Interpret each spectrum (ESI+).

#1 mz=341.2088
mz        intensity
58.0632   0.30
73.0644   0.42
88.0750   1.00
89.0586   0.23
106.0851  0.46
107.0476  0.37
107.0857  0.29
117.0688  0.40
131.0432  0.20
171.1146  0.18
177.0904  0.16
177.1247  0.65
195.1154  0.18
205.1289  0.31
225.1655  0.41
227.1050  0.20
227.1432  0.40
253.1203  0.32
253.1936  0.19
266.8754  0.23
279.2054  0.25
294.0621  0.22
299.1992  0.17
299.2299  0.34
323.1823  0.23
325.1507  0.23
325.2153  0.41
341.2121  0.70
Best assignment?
Neutral losses: C2H2O to 299.1992. Low-mass fragments fit 107.0857 C8H11+, 88.0750 C4H10NO+. Retention 232 s.

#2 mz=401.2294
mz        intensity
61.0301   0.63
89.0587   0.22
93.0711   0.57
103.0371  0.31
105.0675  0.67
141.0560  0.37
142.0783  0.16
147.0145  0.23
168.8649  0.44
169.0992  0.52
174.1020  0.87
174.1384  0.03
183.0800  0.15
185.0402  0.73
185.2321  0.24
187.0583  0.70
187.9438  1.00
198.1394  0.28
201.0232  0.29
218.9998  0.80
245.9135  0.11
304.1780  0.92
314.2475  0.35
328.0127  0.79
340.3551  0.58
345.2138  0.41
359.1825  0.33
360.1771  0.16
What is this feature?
Tentative composition C22H34NaO5+. Retention 235 s.

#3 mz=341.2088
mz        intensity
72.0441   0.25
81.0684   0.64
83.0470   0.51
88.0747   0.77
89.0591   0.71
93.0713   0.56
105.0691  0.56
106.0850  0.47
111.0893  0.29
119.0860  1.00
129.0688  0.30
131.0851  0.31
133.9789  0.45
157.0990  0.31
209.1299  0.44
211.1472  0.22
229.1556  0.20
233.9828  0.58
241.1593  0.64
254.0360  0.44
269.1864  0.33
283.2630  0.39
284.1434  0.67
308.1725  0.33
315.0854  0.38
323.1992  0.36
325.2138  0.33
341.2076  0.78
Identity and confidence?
Tentative composition C20H30NaO3+. Retention 233 s.

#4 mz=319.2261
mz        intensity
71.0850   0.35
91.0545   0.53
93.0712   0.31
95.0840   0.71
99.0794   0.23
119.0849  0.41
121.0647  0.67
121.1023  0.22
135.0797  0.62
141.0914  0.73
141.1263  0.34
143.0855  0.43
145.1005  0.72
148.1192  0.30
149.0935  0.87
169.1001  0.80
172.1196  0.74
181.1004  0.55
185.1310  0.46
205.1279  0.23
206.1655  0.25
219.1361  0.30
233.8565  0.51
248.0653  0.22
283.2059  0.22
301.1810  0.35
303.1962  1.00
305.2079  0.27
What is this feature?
Composition C20H31O3+; not identified further. Retention 235 s.

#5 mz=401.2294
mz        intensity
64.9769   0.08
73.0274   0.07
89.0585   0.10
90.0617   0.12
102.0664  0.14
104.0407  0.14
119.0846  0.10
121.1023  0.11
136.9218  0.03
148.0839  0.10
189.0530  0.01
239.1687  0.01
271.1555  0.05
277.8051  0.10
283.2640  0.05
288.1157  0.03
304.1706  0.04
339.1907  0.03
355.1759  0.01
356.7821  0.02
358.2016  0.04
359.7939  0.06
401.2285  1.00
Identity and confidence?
Low-mass fragments fit 119.0846 C9H11+, 73.0274 C3H5O2+. Retention 234 s.

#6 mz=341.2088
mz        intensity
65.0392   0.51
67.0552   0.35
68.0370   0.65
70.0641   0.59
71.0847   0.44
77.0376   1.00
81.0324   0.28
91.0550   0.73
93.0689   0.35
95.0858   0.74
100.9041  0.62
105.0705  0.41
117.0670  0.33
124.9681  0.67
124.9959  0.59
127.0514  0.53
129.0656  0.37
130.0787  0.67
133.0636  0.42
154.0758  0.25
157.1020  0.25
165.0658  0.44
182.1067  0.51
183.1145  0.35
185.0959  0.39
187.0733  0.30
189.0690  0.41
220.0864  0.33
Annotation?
Low-mass fragments fit 129.0656 C5H9N2O2+, 105.0705 C8H9+, 95.0858 C7H11+, 91.0550 C7H7+, 71.0847 C5H11+, 65.0392 C5H5+. Possible markers: 91.0550 (benzyl or tropylium). Retention 233 s.

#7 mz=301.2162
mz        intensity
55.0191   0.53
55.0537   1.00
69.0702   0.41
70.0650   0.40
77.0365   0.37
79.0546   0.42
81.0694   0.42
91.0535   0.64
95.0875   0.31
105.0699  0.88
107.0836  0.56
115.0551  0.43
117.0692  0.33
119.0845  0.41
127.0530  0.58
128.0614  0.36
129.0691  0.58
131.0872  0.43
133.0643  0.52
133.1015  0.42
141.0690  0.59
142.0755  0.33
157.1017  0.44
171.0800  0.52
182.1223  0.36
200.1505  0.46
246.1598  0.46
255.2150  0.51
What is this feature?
Low-mass fragments fit 157.1017 C12H13+, 141.0690 C11H9+, 133.1015 C10H13+, 129.0691 C10H9+, 117.0692 C9H9+, 105.0699 C8H9+, 91.0535 C7H7+, 81.0694 C6H9+, 79.0546 C6H7+, 70.0650 C4H8N+, 69.0702 C5H9+, 55.0537 C4H7+. Possible markers: 91.0535 (benzyl or tropylium), 70.0650 (proline immonium). Retention 232 s.

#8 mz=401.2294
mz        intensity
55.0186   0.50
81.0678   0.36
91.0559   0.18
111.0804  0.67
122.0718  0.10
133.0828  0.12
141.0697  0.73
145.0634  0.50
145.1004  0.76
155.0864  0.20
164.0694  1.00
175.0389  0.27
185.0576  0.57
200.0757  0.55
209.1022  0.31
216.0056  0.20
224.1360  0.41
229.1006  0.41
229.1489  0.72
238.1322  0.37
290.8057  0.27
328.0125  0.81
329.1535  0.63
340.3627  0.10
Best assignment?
Low-mass fragments fit 145.1004 C11H13+, 141.0697 C11H9+, 111.0804 C7H11O+, 55.0186 C3H3O+. Retention 234 s.

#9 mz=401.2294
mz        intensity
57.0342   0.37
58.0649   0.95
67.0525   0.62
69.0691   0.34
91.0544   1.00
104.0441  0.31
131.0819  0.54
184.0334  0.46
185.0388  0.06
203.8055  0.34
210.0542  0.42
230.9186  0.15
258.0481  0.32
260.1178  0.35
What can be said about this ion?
Low-mass fragments fit 91.0544 C7H7+, 69.0691 C5H9+, 58.0649 C3H8N+, 57.0342 C3H5O+. Possible markers: 91.0544 (benzyl or tropylium). Retention 234 s.

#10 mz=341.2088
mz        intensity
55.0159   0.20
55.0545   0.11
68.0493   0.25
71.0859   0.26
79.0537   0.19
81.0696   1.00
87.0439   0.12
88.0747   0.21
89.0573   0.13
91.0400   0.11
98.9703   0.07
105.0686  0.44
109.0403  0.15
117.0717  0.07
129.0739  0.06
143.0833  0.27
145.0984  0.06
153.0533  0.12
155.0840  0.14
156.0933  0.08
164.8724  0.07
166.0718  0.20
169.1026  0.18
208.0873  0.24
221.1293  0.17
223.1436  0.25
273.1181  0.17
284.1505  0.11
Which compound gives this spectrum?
Tentative composition C20H30NaO3+. This scan alone may not settle the call. Retention 230 s.

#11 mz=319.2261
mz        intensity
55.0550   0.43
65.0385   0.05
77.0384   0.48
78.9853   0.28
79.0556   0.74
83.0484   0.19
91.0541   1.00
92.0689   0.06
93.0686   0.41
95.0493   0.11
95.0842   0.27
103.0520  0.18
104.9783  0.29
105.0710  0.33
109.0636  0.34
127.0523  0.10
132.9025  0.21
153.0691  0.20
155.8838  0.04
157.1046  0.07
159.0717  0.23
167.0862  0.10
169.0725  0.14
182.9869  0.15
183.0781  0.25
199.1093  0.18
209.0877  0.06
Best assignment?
Ion C20H31O3+, likely [M+H]+ of C20H30O3; structure open. Retention 235 s.

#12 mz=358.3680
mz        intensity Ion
55.0544   0.37      C4H7+
57.0331   0.14      C3H5O+
57.0702   0.89      C4H9+
60.0458   0.17
67.0553   0.17
70.0652   1.00      C4H8N+
71.0863   0.18      C5H11+
79.0529   0.16
88.0748   0.71      C4H10NO+
89.0784   0.12
91.0535   0.16
95.0865   0.28
102.0905  0.34      C5H12NO+
105.0682  0.13
106.0858  0.24      C4H12NO2+
133.0984  0.18
146.1154  0.09
147.0791  0.28
161.0602  0.21
175.0740  0.15
176.8553  0.14
177.1270  0.15
203.1059  0.13
221.1290  0.14
226.0833  0.13
227.1059  0.09
238.1355  0.09
358.3670  0.07      C22H48NO2+ (precursor)
What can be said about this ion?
Ion C22H48NO2+, likely [M+H]+ of C22H47NO2; structure open. Retention 233 s.
Possible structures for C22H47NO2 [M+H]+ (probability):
  0.15 Stearyldiethanolamine, CCCCCCCCCCCCCCCCCCN(CCO)CCO
  0.85 something else

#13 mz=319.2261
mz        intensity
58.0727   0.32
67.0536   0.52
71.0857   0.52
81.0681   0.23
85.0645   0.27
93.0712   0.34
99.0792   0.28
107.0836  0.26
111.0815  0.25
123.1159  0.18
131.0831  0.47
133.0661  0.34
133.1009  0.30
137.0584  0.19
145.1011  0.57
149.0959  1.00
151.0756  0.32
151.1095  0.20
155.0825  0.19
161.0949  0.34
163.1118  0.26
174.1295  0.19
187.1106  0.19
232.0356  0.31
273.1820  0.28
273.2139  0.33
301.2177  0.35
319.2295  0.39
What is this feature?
Composition C20H31O3+; not identified further. Retention 234 s.

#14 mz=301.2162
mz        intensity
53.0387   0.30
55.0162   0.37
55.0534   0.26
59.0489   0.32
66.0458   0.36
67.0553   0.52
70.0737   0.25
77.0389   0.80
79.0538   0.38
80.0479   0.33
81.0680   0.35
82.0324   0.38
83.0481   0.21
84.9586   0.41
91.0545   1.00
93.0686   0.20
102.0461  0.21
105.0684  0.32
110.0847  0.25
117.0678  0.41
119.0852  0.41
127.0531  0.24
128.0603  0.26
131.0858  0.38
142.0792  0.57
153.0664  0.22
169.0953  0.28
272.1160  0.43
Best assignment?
Composition C20H29O2+; not identified further. Retention 229 s.

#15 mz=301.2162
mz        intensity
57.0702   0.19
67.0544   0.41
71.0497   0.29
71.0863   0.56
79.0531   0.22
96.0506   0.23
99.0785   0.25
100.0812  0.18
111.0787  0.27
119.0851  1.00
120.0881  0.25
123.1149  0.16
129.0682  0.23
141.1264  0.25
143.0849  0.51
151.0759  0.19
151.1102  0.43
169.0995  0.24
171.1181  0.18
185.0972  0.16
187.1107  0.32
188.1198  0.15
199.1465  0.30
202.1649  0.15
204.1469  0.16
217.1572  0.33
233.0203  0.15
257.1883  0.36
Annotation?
Tentative composition C20H29O2+. Retention 232 s.

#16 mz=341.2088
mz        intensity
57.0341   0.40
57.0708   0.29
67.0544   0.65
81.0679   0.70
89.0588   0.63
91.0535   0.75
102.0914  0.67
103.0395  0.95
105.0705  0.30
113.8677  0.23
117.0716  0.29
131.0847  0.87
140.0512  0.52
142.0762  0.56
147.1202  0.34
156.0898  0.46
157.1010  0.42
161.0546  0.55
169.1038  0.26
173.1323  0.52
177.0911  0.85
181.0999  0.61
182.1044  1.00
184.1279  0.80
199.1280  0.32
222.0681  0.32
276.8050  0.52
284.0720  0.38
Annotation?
Tentative composition C20H30NaO3+. Retention 231 s.

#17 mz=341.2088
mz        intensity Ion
55.0164   1.00
55.0550   0.61      C4H7+
67.0538   0.27      C5H7+
79.0400   0.18
79.0547   0.31      C6H7+
88.0744   0.49
91.0511   0.37
107.0824  0.27
118.0775  0.22      C9H10+•
127.9774  0.15
128.0603  0.41
141.0694  0.62      C11H9+
153.0872  0.78
155.0857  0.54      C12H11+
158.0913  0.26
159.1197  0.11
168.0913  0.27
169.1013  0.19      C13H13+
173.0990  0.12
187.0737  0.22      C10H12NaO2+
191.0857  0.52
197.0945  0.19      C12H14NaO+
197.9253  0.12
229.1216  0.39      C15H17O2+
243.1151  0.21
284.1246  0.12
300.1725  0.53
341.2039  0.32
Annotation?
Tentative composition C20H30NaO3+. Retention 232 s.

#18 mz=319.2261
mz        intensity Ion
53.0389   0.13      C4H5+
55.0171   0.15      C3H3O+
55.0547   0.30      C4H7+
57.0711   0.08
60.0437   0.12
65.0392   0.34      C5H5+
66.0330   0.10
67.0550   0.22      C5H7+
77.0387   0.42      C6H5+
78.0403   0.13
79.0537   0.60      C6H7+
80.0585   0.12
81.0692   0.13      C6H9+
91.0542   1.00      C7H7+
92.0571   0.07
102.0449  0.10
103.0529  0.12
105.0692  0.18      C8H9+
107.0480  0.14
108.0555  0.07
128.0637  0.17
141.0684  0.16
145.1003  0.10      C11H13+
148.0921  0.07
171.1153  0.13
172.9266  0.12
256.1157  0.13
261.1480  0.07      C16H21O3+ loss of C4H10
What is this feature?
Ion C20H31O3+, likely [M+H]+ of C20H30O3; structure open. Retention 230 s.

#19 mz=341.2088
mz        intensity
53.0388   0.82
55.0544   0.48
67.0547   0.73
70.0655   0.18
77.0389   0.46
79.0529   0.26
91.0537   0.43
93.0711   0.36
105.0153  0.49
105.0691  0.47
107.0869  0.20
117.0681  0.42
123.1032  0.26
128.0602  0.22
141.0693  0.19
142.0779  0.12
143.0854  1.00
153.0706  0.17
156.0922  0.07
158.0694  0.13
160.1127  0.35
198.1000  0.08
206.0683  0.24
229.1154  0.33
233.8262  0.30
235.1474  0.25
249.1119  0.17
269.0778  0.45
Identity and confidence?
Low-mass fragments fit 160.1127 C11H14N+, 143.0854 C11H11+, 141.0693 C11H9+, 105.0691 C8H9+, 91.0537 C7H7+, 77.0389 C6H5+, 70.0655 C4H8N+, 67.0547 C5H7+, 55.0544 C4H7+, 53.0388 C4H5+. Possible markers: 91.0537 (benzyl or tropylium), 70.0655 (proline immonium). Retention 231 s.

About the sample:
Organism: Tunicata
Mass spectrometer: 6545 Q-TOF LC/MS
Preparation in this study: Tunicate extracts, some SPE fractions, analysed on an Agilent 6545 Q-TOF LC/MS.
This injection: material: tunicate; method: Agilent 6545 Q-TOF LC/MS
Data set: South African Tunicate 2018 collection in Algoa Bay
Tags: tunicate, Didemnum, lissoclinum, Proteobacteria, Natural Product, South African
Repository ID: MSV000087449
